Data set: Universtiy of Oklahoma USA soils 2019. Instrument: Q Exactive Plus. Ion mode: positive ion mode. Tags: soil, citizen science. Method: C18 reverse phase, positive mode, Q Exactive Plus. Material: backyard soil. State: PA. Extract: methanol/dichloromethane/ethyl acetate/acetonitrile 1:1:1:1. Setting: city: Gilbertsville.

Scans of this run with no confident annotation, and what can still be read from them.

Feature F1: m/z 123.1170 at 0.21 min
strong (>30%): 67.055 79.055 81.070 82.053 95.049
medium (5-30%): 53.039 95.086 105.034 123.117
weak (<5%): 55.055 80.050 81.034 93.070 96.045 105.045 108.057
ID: Composition C9H15+; not identified further.
Peak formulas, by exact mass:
  123.117 precursor
  95.086 C7H11+ loss of C2H4
  93.070 C7H9+ loss of C2H6
  81.070 C6H9+ loss of C3H6
  79.055 C6H7+ loss of C3H8
  67.055 C5H7+ loss of C4H8
  55.055 C4H7+ loss of C5H8
  53.039 C4H5+ loss of C5H10

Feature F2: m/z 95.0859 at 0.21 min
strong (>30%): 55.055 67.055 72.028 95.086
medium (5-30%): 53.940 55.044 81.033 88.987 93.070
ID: Tentative composition C7H11+.
Peak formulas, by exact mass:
  95.086 precursor
  67.055 C5H7+ loss of C2H4
  55.055 C4H7+ loss of C3H4

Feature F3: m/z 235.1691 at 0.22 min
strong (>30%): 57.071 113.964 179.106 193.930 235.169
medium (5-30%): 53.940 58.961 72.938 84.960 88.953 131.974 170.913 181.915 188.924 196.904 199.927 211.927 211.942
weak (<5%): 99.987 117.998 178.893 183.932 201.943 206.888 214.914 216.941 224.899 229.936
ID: Tentative composition C15H23O2+. A better scan would help confirm this.

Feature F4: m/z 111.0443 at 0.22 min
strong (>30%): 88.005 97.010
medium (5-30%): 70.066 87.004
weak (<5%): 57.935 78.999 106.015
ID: Tentative composition C6H7O2+. A better scan would help confirm this. Some main peaks are unassigned, so the spectrum may be mixed.

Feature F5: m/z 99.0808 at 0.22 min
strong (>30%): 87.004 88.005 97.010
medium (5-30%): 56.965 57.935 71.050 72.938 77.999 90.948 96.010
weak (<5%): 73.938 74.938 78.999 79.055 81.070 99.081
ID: Composition C6H11O+; not identified further. A better scan would help confirm this. Some main peaks are unassigned, so the spectrum may be mixed.

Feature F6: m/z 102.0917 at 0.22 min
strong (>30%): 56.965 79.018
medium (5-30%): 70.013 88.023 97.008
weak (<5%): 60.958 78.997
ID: Tentative composition C5H12NO+. Another ion of the same compound would help confirm this. Some main peaks are unassigned, so the spectrum may be mixed.

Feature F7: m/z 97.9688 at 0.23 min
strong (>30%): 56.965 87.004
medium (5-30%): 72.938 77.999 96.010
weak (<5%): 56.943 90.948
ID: Reads as inorganic or metal-containing ion.

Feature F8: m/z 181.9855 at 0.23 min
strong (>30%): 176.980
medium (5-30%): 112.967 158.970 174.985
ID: Reads as inorganic or metal-containing ion.
